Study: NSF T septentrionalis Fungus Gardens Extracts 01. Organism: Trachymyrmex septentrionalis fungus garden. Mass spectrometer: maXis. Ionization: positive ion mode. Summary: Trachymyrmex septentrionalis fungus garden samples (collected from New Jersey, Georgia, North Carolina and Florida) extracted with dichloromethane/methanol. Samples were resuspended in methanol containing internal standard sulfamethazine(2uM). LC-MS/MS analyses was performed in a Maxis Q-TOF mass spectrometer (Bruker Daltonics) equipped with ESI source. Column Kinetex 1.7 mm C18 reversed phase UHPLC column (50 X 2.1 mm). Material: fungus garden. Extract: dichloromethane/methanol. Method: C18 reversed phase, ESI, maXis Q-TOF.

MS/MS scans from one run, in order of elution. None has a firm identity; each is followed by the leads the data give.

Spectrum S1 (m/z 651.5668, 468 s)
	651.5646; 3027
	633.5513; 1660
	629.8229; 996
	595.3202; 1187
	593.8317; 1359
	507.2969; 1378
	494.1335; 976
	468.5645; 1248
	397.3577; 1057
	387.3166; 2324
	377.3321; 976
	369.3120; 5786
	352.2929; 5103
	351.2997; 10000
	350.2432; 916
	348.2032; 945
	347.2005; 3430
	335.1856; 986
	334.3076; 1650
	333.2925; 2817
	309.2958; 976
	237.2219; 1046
Tentative composition C39H75N2O5+.

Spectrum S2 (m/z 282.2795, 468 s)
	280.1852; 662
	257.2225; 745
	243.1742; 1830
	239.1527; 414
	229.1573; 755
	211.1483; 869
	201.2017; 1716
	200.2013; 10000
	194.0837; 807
Composition C18H36NO+; not identified further. This scan alone may not settle the call. Confidence 0.91.
Peaks: 200.2013 = C12H26NO+ (C6H10 lost)

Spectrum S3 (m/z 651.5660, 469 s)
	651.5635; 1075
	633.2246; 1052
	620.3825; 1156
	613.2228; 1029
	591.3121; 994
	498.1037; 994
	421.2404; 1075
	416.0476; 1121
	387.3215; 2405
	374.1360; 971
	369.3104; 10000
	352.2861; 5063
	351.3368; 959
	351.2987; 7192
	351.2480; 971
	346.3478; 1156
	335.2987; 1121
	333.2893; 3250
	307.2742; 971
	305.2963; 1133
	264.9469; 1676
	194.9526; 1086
Tentative composition C39H75N2O5+. This scan alone may not settle the call. Confidence 0.81.
Structure candidates for C39H74N2O5 [M+H]+, most likely first: CCCCCCCCC=CCCCCCCCC(=O)OC(CCCCCCCC)CCCCCCC(=O)NC(CCCN)C(=O)O 11%; CCCCCCC(O)CC=CCCCCCCCC(=O)NCC(O)CNC(=O)CCCCCCCC=CCC(O)CCCCCC 3%; CCCCC=CC(CCCCCCC(=O)NC(CCCN)C(=O)O)OC(=O)CCCCCCCCCCCCCCCCCCC 3%; not listed 83%
Peaks: 651.5635 = C39H75N2O5+ (precursor); 387.3215 = C21H43N2O4+; 369.3104 = C21H41N2O3+; 352.2861 = C24H36N2+•; 351.3368 = C22H43N2O+; 351.2987 = C21H39N2O2+; 346.3478 = C24H44N+; 333.2893 = C21H37N2O+; 307.2742 = C19H35N2O+; 305.2963 = C20H37N2+

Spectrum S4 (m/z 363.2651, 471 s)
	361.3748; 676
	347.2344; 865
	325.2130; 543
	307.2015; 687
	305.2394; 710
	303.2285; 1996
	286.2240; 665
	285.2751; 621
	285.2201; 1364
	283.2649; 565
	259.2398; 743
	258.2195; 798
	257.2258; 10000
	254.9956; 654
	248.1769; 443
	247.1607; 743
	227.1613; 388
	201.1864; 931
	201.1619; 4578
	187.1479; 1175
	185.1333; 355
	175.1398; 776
Tentative composition C21H35N2O3+. This scan alone may not settle the call. Confidence 0.78.
Peaks: 307.2015 = C17H27N2O3+ (C4H8 lost); 285.2201 = C20H29O+ (CH6N2O2 lost); 257.2258 = C19H29+; 187.1479 = C14H19+

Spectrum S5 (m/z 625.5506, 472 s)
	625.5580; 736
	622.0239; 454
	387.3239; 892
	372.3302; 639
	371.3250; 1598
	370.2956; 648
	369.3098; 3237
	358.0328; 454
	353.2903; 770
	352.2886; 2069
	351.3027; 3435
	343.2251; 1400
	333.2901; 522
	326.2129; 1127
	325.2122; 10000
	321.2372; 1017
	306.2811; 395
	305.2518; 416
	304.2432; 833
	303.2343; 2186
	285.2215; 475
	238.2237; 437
Tentative composition C37H73N2O5+. Confidence 0.84.
Structure candidates for C37H72N2O5 [M+H]+, most likely first: CCCCCCCCCCCCCCCC(=O)OC(CCCCCCCCCCCCC)CC(=O)NC(CCCN)C(=O)O 14%; CCCCCCCCCCCCCCCC(=O)OC(CCCCCCCC)CCCCCCC(=O)NC(CCCN)C(=O)O 13%; not listed 73%
Peaks: 625.5580 = C37H73N2O5+ (precursor); 371.3250 = C21H43N2O3+; 370.2956 = C21H40NO4+; 369.3098 = C21H41N2O3+; 343.2251 = C22H31O3+; 333.2901 = C21H37N2O+; 325.2122 = C17H29N2O4+; 321.2372 = C15H33N2O5+; 285.2215 = C20H29O+

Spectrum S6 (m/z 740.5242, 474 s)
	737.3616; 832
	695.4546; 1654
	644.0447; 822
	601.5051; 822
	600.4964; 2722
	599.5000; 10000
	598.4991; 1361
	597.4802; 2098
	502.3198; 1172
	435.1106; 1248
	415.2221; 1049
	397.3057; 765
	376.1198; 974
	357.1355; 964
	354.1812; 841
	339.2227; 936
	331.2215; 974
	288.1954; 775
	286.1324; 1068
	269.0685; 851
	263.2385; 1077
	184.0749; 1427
Tentative composition C41H75NO8P+. Likely class: Glycerophospholipids. This scan alone may not settle the call. Confidence 0.90.
Peaks: 600.4964 = C38H66NO4+; 599.5000 = C39H67O4+; 415.2221 = C21H36O6P+; 397.3057 = C20H46O5P+; 354.1812 = C18H29NO4P+; 288.1954 = C18H26NO2+; 286.1324 = C14H23O4P+•; 184.0749 = C12H10NO+

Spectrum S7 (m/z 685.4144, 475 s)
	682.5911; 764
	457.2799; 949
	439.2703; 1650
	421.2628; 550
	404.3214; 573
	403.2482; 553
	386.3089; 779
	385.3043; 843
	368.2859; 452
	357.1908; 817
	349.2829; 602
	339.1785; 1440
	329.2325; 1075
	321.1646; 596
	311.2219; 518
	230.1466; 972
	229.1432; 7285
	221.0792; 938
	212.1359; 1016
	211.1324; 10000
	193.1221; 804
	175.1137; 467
Tentative composition C36H61O12+. Confidence 0.75.
Peaks: 457.2799 = C24H41O8+; 439.2703 = C24H39O7+; 403.2482 = C24H35O5+; 357.1908 = C18H29O7+; 339.1785 = C18H27O6+; 329.2325 = C18H33O5+; 321.1646 = C25H21+; 311.2219 = C18H31O4+; 229.1432 = C12H21O4+; 211.1324 = C12H19O3+; 193.1221 = C12H17O2+

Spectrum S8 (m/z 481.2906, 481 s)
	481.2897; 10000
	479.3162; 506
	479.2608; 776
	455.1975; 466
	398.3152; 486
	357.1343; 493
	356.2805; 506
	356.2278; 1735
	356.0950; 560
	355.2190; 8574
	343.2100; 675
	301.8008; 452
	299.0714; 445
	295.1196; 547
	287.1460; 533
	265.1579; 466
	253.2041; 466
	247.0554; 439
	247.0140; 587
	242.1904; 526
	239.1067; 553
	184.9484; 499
Tentative composition C28H42NaO5+. This scan alone may not settle the call.
